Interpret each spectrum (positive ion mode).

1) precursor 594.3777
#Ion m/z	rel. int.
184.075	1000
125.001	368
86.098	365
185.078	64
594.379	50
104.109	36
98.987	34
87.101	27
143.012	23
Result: Probably PC 21:1;O, C29H57NO9P, as [M]+. (p = 0.84). It comes off at 189 s.
Assigned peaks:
  184.075 C12H10NO+
  594.379 C29H57NO9P+ (precursor)

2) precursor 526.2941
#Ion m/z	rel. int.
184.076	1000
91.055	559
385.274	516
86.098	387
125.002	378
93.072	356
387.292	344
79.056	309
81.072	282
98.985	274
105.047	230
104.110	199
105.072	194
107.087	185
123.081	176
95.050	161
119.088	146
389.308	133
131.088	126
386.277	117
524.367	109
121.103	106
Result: Tentative composition C27H45NO7P+. (p = 0.52). It comes off at 189 s.
Assigned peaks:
  91.055 C7H7+
  95.050 C6H7O+
  98.985 H4O4P+
  107.087 C8H11+
  123.081 C8H11O+
  184.076 C12H10NO+
  385.274 C25H37O3+ (loss of C2H8NO4P)
  387.292 C25H39O3+ (loss of C2H6NO4P)
  389.308 C25H41O3+ (loss of C2H4NO4P)

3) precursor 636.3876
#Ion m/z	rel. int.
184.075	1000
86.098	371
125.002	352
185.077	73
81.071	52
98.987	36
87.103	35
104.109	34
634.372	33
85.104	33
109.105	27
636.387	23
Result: Tentative composition C31H59NO10P+. It comes off at 189 s.
Assigned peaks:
  184.075 C12H10NO+
  636.387 C31H59NO10P+ (precursor)

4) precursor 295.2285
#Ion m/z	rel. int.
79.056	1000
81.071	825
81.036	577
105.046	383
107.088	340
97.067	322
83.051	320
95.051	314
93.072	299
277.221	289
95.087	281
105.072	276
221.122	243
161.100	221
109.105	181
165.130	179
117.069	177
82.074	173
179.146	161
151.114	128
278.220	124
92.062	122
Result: Tentative composition C18H31O3+. A better scan would help confirm this. Some main peaks are unassigned, so the spectrum may be mixed. It comes off at 190 s.

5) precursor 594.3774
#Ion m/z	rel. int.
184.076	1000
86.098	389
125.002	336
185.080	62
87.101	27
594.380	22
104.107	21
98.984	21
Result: Probably PC 21:1;O, C29H57NO9P, as [M]+. (p = 0.84). It comes off at 190 s.
Assigned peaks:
  184.076 C12H10NO+
  594.380 C29H57NO9P+ (precursor)

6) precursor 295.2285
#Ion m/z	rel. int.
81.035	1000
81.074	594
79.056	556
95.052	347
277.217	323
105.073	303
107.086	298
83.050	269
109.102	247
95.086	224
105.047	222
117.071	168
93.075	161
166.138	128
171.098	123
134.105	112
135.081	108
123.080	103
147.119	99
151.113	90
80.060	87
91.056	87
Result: Ion formula C18H31O3+; adduct and structure open. A better scan would help confirm this. Some main peaks are unassigned, so the spectrum may be mixed. It comes off at 191 s.

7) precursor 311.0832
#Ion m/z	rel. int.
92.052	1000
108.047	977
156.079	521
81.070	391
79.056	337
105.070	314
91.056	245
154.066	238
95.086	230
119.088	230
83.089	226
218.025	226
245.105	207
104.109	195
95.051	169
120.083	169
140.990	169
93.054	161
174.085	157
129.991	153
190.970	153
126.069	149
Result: [M+H]+ of C12H14N4O4S; best candidate, uncertain: Sulfadimethoxine, COc1cc(NS(=O)(=O)c2ccc(N)cc2)nc(OC)n1. Class: Benzene and substituted derivatives. (p = 0.56). It comes off at 192 s.
Assigned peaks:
  81.070 C6H9+
  92.052 C3H10NS+
  95.086 C7H11+
  105.070 C8H9+
  108.047 C3H10NOS+
  218.025 C9H6N4OS+•
  245.105 C12H13N4O2+ (loss of H2O2S)
Candidates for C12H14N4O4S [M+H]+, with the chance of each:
  Sulfadimethoxine, COc1cc(NS(=O)(=O)c2ccc(N)cc2)nc(OC)n1: 0.56
  Sulfadoxine, COc1ncnc(NS(=O)(=O)c2ccc(N)cc2)c1OC: 0.08
  sulphamoprine, COc1cc(OC)nc(NS(=O)(=O)c2ccc(N)cc2)n1: 0.03
  other: 0.33

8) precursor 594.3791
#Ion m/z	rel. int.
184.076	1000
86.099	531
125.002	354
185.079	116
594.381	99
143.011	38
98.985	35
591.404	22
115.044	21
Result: Probably PC 21:1;O, C29H57NO9P, as [M]+. (p = 0.81). It comes off at 192 s.
Assigned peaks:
  184.076 C12H10NO+
  594.381 C29H57NO9P+ (precursor)

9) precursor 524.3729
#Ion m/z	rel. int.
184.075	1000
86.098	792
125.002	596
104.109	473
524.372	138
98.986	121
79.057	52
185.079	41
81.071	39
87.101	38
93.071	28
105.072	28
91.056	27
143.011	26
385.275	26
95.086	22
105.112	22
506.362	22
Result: Ion formula C26H55NO7P+; adduct and structure open. A better scan would help confirm this. (p = 0.97). It comes off at 193 s.
Assigned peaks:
  184.075 C12H10NO+
  524.372 C26H55NO7P+ (precursor)

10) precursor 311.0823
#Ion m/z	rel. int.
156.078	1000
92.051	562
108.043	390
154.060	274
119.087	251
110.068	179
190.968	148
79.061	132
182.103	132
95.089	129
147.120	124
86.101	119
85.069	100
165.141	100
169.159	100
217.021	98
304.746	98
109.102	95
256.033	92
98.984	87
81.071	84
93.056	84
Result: [M+H]+ of C12H14N4O4S; best candidate, uncertain: Sulfadimethoxine, COc1cc(NS(=O)(=O)c2ccc(N)cc2)nc(OC)n1. Class: Benzene and substituted derivatives. (p = 0.56). It comes off at 196 s.
Assigned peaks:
  109.102 C8H13+
  119.087 C9H11+ (loss of C3H4N4O4S)
  154.060 C6H8N3O2+ (loss of C6H7NO2S)
  156.078 C6H10N3O2+ (loss of C6H5NO2S)
Candidates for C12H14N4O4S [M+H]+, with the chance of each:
  Sulfadimethoxine, COc1cc(NS(=O)(=O)c2ccc(N)cc2)nc(OC)n1: 0.56
  Sulfadoxine, COc1ncnc(NS(=O)(=O)c2ccc(N)cc2)c1OC: 0.15
  sulphamoprine, COc1cc(OC)nc(NS(=O)(=O)c2ccc(N)cc2)n1: 0.07
  other: 0.22

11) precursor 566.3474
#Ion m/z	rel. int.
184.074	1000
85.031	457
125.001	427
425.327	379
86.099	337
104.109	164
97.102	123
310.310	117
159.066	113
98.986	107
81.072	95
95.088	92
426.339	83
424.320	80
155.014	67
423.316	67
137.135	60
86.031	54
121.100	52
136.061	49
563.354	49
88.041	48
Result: Tentative composition C27H53NO9P+. Class: Glycerophospholipids. A better scan would help confirm this. (p = 0.88). It comes off at 196 s.
Assigned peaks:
  97.102 C7H13+
  136.061 C4H10NO4+
  159.066 C7H11O4+
  184.074 C5H15NO4P+
  310.310 C20H40NO+
  424.320 C21H47NO5P+ (loss of C6H6O4)
  425.327 C25H45O5+ (loss of C2H8NO4P)

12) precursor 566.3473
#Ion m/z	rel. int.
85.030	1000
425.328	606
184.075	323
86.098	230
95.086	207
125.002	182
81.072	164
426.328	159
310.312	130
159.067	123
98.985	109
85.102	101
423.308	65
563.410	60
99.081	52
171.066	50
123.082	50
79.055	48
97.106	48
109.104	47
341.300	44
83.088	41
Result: Ion formula C27H53NO9P+; adduct and structure open. Class: Glycerophospholipids. (p = 0.95). It comes off at 200 s.
Assigned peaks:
  79.055 C6H7+
  85.102 C6H13+
  95.086 C7H11+
  98.985 H4O4P+
  99.081 C6H11O+
  123.082 C8H11O+
  159.067 C10H9NO+•
  171.066 C8H11O4+
  184.075 C12H10NO+
  310.312 C20H40NO+
  423.308 C25H43O5+ (loss of C2H10NO4P)
  425.328 C25H45O5+ (loss of C2H8NO4P)

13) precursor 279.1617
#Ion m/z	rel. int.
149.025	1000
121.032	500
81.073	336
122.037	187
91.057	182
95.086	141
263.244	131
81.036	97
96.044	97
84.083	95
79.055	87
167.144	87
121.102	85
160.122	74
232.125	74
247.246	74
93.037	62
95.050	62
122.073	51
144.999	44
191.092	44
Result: Low-mass fragments fit 167.144 C11H19O+, 121.102 C9H13+, 95.086 C7H11+, 95.050 C6H7O+, 79.055 C6H7+. Formula: undetermined. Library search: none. It comes off at 200 s.

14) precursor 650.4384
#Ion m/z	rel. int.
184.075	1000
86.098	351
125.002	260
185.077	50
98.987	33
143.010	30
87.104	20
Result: A weak lead: PC 25:1;O, C33H65NO9P, [M]+. (p = 0.70). It comes off at 206 s.
Assigned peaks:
  184.075 C12H10NO+

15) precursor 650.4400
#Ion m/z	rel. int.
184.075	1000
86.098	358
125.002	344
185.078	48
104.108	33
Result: Probably PC 25:1;O, C33H65NO9P, as [M]+. (p = 0.70). It comes off at 207 s.
Assigned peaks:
  184.075 C12H10NO+

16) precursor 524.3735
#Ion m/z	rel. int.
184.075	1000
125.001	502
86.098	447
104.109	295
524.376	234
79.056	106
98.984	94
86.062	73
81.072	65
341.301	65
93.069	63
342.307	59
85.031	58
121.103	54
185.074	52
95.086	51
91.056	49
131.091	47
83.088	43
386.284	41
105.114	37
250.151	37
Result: Ion formula C26H55NO7P+; adduct and structure open. Class: Glycerophospholipids. A better scan would help confirm this. (p = 0.95). It comes off at 208 s.
Assigned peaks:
  95.086 C7H11+
  98.984 H4O4P+
  524.376 C26H55NO7P+ (precursor)

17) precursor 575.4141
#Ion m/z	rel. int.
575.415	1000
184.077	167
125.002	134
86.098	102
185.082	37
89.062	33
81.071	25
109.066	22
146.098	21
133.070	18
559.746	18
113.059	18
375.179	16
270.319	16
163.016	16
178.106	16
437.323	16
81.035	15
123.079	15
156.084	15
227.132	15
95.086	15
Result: Low-mass fragments fit 95.086 C7H11+, 81.071 C6H9+, 81.035 C5H5O+. Formula: undetermined. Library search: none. It comes off at 211 s.

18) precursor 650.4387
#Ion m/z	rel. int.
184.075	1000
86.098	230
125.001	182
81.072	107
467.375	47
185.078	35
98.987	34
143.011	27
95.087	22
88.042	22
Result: A weak lead: PC 25:1;O, C33H65NO9P, [M]+. (p = 0.69). It comes off at 212 s.
Assigned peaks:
  86.098 C5H12N+
  184.075 C12H10NO+
  467.375 C28H51O5+ (loss of C5H14NO4P)

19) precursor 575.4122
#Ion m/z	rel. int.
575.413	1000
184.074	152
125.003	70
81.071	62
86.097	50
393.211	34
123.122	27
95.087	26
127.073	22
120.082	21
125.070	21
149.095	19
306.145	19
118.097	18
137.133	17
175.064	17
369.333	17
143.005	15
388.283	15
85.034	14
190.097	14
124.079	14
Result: Low-mass fragments fit 137.133 C10H17+, 120.082 C8H10N+, 118.097 C4H12N3O+, 86.097 C5H12N+, 81.071 C6H9+. Formula: undetermined. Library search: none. It comes off at 213 s.

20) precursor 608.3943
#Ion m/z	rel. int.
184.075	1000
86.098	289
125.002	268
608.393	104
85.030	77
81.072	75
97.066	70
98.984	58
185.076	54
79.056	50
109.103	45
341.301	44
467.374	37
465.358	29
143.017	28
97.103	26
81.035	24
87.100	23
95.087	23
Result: Ion C30H59NO9P+, likely [M+H]+ of C30H58NO9P; structure open. Class: Glycerophospholipids. A better scan would help confirm this. (p = 0.73). It comes off at 217 s.
Assigned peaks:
  97.066 C6H9O+
  98.984 H4O4P+
  608.393 C30H59NO9P+ (precursor)

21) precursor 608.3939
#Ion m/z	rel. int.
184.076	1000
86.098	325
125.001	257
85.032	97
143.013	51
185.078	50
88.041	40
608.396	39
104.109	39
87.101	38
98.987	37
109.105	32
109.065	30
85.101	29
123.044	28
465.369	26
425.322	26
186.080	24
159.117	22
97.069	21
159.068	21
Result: A weak lead: PC 22:1;O, C30H58NO9P, [M+H]+. (p = 0.62). It comes off at 220 s.
Assigned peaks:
  184.076 C12H10NO+
  608.396 C30H59NO9P+ (precursor)

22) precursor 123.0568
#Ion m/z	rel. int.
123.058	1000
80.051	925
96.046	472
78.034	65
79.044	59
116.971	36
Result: Neutral losses: HCN to 96.046, HNCO to 80.051. Low-mass fragments fit 78.034 C5H4N+. Formula: undetermined. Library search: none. It comes off at 226 s.

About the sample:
Sample origin: Mus musculus
Instrument: maXis
Material: heart tissue
Health: uninfected control
Study: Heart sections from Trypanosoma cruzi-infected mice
